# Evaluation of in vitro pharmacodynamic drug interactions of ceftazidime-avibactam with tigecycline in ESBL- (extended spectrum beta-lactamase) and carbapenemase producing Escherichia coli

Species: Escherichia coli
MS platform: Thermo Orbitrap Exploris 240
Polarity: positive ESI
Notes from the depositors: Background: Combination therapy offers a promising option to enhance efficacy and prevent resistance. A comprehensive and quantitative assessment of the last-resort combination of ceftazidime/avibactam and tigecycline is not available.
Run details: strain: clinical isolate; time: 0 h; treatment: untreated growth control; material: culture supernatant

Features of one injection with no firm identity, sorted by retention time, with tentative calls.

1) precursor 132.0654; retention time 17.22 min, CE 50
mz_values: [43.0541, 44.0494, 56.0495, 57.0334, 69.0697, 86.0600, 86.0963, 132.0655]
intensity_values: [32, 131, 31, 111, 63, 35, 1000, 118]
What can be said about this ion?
The ion is C5H10NO3+. Some main peaks are unassigned, so the spectrum may be mixed. The spectrum may be mixed.

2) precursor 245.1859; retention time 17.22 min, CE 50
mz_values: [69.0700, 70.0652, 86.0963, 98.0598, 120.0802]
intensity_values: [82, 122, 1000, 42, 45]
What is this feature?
Tentatively H-Leu-Ile-OH, CCC(C)C(NC(=O)C(N)CC(C)C)C(=O)O or a related isomer (C12H24N2O3, [M+H]+). Class: Carboxylic acids and derivatives.

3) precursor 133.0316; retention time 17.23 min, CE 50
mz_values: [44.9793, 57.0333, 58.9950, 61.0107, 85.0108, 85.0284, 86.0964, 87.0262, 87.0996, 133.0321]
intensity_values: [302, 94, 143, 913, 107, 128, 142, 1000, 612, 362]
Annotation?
Neutral losses: CH2O2 to 87.0262. Low-mass fragments fit 85.0284 C4H5O2+, 57.0333 C3H5O+. The spectrum may be mixed.

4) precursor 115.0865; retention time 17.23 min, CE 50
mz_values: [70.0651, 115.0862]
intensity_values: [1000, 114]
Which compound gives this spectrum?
Neutral losses: CH3NO to 70.0651. The ion is C5H11N2O+. Class: Carboxylic acids and derivatives.
Chance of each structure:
- Ornithine, NCCCC(N)C(=O)O as [M+H-H2O]+, p=0.30
- prolinamide, NC(=O)C1CCCN1 as [M+H]+, p=0.08
- 3-aminopiperidin-2-one, NC1CCCNC1=O as [M+H]+, p=0.04
- none of these, p=0.58

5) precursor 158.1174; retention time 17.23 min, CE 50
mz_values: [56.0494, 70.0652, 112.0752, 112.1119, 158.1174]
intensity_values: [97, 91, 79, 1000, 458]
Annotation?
Neutral losses: CH2O2 to 112.1119. C8H16NO2+; most likely C8H15NO2 as [M+H]+. No structure assigned. Class: Carboxylic acids and derivatives.

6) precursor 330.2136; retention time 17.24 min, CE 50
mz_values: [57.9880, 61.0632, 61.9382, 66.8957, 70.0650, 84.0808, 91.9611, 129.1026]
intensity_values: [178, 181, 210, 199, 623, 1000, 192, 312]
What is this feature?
C14H28N5O4+; most likely C14H27N5O4 as [M+H]+. No structure assigned.

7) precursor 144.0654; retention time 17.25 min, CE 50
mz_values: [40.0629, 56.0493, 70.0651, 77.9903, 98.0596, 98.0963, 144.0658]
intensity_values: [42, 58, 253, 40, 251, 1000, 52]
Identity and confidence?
C6H10NO3+; most likely C6H9NO3 as [M+H]+. No structure assigned. Some main peaks are unassigned, so the spectrum may be mixed. The spectrum may be mixed.

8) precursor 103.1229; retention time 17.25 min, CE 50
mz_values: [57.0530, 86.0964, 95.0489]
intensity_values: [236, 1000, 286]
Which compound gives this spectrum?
Neutral losses: NH3 to 86.0964. Likely Cadaverine, NCCCCCN (C5H14N2, [M+H]+). Class: Organonitrogen compounds.
Chance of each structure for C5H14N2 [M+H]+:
- Cadaverine, NCCCCCN, p=0.81
- none of these, p=0.19

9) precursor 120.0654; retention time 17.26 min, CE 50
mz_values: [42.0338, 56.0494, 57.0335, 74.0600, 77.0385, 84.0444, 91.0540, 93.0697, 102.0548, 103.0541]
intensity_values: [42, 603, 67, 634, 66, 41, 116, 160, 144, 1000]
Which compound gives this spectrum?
Neutral losses: H2O to 102.0548, CH2O2 to 74.0600, CH2O2 + H2O to 56.0494. The ion is C4H10NO3+. Class: Carboxylic acids and derivatives.

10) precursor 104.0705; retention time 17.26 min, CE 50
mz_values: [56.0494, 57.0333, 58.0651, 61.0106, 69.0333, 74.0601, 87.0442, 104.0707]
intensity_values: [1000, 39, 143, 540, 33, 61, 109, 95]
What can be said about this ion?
Neutral losses: NH3 to 87.0442, CH2O2 to 58.0651. C4H10NO2+; most likely C4H9NO2 as [M+H]+. No structure assigned.
Chance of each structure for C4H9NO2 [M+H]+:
- (3-aminooxetan-3-yl)methanol, NC1(CO)COC1, p=0.11
- none of these, p=0.89

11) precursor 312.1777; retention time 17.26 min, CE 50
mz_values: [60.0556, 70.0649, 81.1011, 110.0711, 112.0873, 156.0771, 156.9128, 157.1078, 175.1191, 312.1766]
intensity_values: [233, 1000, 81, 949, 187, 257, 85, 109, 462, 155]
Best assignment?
Tentatively arginylhistidine, N=C(N)NCCCC(N)C(=O)NC(Cc1cnc[nH]1)C(=O)O or a related isomer (C12H21N7O3, [M+H]+). Class: Carboxylic acids and derivatives.
Chance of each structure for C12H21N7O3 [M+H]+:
- arginylhistidine, N=C(N)NCCCC(N)C(=O)NC(Cc1cnc[nH]1)C(=O)O, p=0.32
- histidylarginine, NC(N)=NCCCC(NC(=O)C(N)Cc1cnc[nH]1)C(=O)O, p=0.05
- none of these, p=0.63

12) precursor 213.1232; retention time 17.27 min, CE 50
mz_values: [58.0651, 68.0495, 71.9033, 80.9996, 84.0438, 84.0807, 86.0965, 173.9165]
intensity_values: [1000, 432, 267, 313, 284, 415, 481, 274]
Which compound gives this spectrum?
Neutral losses: C5H7NO3 to 84.0807. C10H17N2O3+; most likely C10H16N2O3 as [M+H]+. No structure assigned.

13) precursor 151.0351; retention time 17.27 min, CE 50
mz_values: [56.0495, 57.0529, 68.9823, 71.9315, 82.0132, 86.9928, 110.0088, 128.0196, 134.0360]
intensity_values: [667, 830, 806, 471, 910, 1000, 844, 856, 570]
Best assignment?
Likely magnesium adduct ion: MgC5H7N2O2+.

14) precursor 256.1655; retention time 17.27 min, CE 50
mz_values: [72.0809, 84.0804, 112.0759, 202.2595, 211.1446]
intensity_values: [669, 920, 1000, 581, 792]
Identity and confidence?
Neutral losses: CH3NO to 211.1446. Tentative composition C12H22N3O3+.

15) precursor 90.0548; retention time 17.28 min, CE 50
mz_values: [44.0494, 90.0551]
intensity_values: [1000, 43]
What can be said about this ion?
Neutral losses: CH2O2 to 44.0494. Tentatively Alanine, CC(N)C(=O)O (C3H7NO2, [M+H]+). Class: Carboxylic acids and derivatives.
Chance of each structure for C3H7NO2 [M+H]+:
- Alanine, CC(N)C(=O)O, p=0.51
- Sarcosine, CNCC(=O)O, p=0.13
- none of these, p=0.36
